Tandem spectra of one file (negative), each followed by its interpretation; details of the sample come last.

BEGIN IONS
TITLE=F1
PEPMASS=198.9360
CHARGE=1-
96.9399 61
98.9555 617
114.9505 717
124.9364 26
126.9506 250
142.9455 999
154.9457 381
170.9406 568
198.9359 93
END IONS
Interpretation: Reads as inorganic or metal-containing ion. Confidence 0.80. tR 272 s. Collision energy 40.

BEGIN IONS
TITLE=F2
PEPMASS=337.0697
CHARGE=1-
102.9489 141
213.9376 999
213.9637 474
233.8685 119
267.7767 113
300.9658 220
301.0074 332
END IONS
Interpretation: Reads as inorganic or metal-containing ion. Confidence 0.65. tR 272 s. Collision energy 40.

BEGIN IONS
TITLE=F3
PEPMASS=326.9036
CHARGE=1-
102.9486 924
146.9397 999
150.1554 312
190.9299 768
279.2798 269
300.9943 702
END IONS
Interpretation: Reads as inorganic or metal-containing ion. Confidence 0.80. tR 273 s. Collision energy 40.

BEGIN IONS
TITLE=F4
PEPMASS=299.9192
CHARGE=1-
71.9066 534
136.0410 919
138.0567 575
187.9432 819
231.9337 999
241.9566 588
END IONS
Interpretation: Reads as inorganic or metal-containing ion. Confidence 0.65. The spectrum may be mixed. tR 274 s. Collision energy 40.

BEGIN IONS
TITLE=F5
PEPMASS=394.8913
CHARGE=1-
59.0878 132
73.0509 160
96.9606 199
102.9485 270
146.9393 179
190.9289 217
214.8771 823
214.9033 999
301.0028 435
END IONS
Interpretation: Reads as inorganic or metal-containing ion. Confidence 0.65. tR 275 s. Collision energy 40.

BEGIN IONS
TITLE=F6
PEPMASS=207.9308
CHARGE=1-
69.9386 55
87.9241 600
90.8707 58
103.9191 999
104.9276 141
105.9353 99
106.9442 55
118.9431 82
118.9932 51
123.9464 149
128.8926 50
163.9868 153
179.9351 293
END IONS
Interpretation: Reads as inorganic or metal-containing ion. Confidence 0.80. tR 275 s. Collision energy 40.

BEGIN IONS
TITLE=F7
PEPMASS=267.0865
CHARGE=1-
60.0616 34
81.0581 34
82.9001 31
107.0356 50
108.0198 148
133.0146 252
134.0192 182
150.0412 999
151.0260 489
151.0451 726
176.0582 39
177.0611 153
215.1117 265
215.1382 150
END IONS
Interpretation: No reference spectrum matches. No confident formula. The spectrum may be mixed. tR 276 s. Collision energy 40.

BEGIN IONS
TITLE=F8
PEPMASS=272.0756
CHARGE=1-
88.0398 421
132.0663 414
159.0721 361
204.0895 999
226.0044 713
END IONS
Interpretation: Ion formula C9H15NNaO7-; adduct and structure open. Another ion of the same compound would help confirm this. tR 277 s. Collision energy 40.

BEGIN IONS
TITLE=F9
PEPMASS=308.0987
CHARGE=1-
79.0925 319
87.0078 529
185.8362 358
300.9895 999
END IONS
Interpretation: Best ion formula, uncertain: C11H18NO9-. Some main peaks are unassigned, so the spectrum may be mixed. tR 277 s. Collision energy 40.

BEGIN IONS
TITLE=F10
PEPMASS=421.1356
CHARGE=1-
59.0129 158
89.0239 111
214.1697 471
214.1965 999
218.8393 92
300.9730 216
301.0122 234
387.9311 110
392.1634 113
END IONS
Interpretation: Best ion formula, uncertain: C17H25O12-. Another ion of the same compound would help confirm this. Some main peaks are unassigned, so the spectrum may be mixed. tR 280 s. Collision energy 40.

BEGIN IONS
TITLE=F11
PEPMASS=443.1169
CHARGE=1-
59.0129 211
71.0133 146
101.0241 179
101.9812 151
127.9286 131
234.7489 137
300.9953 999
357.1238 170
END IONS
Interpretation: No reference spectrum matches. Tentative formulas, best first: C13H24N4O11P- 0.32. tR 280 s. Collision energy 40.

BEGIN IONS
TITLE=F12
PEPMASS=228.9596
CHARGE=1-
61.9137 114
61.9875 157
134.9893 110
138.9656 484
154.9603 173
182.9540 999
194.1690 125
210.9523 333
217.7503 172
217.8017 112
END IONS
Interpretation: Reads as inorganic or metal-containing ion. Confidence 0.80. The spectrum may be mixed. tR 280 s. Collision energy 40.

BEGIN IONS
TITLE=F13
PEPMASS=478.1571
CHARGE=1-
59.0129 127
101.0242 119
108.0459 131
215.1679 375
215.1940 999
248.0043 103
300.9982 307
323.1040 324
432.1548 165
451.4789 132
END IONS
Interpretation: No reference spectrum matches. No confident formula. tR 282 s. Collision energy 40.

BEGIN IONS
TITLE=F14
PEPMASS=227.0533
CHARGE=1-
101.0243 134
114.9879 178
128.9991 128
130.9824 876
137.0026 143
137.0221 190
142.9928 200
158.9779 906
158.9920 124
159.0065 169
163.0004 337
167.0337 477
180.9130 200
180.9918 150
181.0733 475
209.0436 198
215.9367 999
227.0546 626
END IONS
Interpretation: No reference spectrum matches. No confident formula. The spectrum may be mixed. tR 283 s. Collision energy 40.

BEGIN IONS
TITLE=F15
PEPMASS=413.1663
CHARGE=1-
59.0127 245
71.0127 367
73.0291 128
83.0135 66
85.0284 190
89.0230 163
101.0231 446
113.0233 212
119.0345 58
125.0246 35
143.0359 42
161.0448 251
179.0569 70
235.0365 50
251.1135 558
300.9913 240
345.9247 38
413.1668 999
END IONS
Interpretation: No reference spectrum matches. No confident formula. tR 285 s. Collision energy 40.

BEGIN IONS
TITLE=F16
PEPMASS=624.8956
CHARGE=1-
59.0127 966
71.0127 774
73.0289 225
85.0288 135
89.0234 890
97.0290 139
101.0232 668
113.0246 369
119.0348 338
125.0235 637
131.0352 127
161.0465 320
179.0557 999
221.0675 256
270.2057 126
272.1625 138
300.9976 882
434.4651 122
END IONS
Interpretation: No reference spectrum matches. No confident formula. The spectrum may be mixed. tR 287 s. Collision energy 40.

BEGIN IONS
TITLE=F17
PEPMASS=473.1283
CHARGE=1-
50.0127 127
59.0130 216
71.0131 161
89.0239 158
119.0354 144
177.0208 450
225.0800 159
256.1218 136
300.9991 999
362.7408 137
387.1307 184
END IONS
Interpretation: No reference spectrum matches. No confident formula. tR 288 s. Collision energy 40.

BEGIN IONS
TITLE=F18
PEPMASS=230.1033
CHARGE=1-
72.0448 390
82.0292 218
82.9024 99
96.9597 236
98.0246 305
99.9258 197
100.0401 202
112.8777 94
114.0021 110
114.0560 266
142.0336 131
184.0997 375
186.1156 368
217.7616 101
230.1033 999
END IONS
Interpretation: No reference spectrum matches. No confident formula. tR 289 s. Collision energy 40.

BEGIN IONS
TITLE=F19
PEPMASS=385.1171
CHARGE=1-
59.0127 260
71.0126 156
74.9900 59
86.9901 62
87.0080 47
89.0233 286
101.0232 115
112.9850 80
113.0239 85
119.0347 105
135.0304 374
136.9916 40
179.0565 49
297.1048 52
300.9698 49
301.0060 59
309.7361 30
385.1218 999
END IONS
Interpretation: Best ion formula, uncertain: C14H23O12-. The selected precursor is its M+2 isotope peak. Confidence 0.68. tR 290 s. Collision energy 40.

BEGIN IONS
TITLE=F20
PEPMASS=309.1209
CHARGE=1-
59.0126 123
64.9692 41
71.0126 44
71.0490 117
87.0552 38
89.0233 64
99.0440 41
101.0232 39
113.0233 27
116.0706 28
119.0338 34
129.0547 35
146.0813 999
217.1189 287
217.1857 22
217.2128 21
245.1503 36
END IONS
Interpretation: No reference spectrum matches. Tentative formulas, best first: C13H17N4O5- 0.41. The spectrum may be mixed. tR 290 s. Collision energy 40.

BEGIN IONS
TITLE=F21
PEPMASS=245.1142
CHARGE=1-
60.0204 109
78.9585 95
91.9326 92
116.0708 778 C5H10NO2-
127.0510 134 C5H7N2O2-
128.0344 999 C5H6NO3-
146.0827 198
146.9620 199
152.9973 197
176.9604 90
178.9548 107
196.9877 118
209.0932 117
227.1059 232
245.1146 417 C10H17N2O5- (precursor)
END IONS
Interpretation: Best ion formula, uncertain: C10H17N2O5-. Class: Carboxylic acids and derivatives. A better scan would help confirm this. Confidence 0.86. tR 291 s. Collision energy 40.

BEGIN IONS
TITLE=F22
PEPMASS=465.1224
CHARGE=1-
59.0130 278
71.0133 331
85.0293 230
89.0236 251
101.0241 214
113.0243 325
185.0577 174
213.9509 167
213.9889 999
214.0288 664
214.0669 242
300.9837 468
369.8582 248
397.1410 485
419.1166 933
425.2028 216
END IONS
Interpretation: Best ion formula, uncertain: C16H26NaO14-. Another ion of the same compound would help confirm this. The spectrum may be mixed. tR 292 s. Collision energy 40.

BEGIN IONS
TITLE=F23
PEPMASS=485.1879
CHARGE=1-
59.0126 264 C2H3O2-
71.0127 252 C3H3O2-
73.0283 89 C3H5O2-
85.0282 95 C4H5O2-
89.0233 249 C3H5O3-
101.0233 317 C4H5O3-
113.0232 161 C5H5O3-
119.0340 96 C4H7O4-
125.0233 137 C6H5O3-
143.0355 55
161.0447 140 C6H9O5-
179.0556 235 C6H11O6-
215.8811 202
221.0697 73
277.1282 96 C12H21O7-
300.9998 63
341.1143 60
439.1820 999
END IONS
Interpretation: Ion formula C19H33O14-; adduct and structure open. Confidence 1.00. tR 292 s. Collision energy 40.

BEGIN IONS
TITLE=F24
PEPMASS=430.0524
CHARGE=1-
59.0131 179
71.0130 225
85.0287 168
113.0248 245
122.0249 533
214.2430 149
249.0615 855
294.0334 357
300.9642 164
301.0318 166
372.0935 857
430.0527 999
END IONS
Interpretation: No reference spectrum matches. No confident formula. tR 292 s. Collision energy 40.

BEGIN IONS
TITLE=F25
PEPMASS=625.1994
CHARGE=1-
59.0127 794 C2H3O2-
71.0127 624 C3H3O2-
73.0287 153 C3H5O2-
85.0292 201 C4H5O2-
89.0232 730 C3H5O3-
101.0232 602 C4H5O3-
113.0245 287 C5H5O3-
119.0354 288
125.0234 535 C6H5O3-
161.0469 218
179.0553 999 C6H11O6-
215.7464 625
221.0665 351
300.9872 273 C3H9O16-
323.1013 109
383.1256 147
485.1609 160
625.1977 540 C25H37O18- (precursor)
END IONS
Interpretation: Tentatively COc1ccc(OC2OC(COC3OC(COC4OC(CO)C(O)C(O)C4O)C(O)C(O)C3O)C(O)C(O)C2O)cc1O or a related isomer (C25H38O18, [M-H]-). Confidence 0.51. tR 293 s. Collision energy 40.

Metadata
Source: Triticum aestivum
Mass spectrometer: Thermo Q Exactive HF-X Orbitrap
Preparation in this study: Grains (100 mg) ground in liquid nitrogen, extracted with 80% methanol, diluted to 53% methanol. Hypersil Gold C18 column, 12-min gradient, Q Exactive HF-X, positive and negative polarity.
Sample: method: negative polarity, C18; extract: 80% methanol; strain: Zhoumai 22; material: grain; chromatography: Reversed phase; Thermo Hypersil GOLD C18 (100 x 2.1mm, 1.9um)
Title: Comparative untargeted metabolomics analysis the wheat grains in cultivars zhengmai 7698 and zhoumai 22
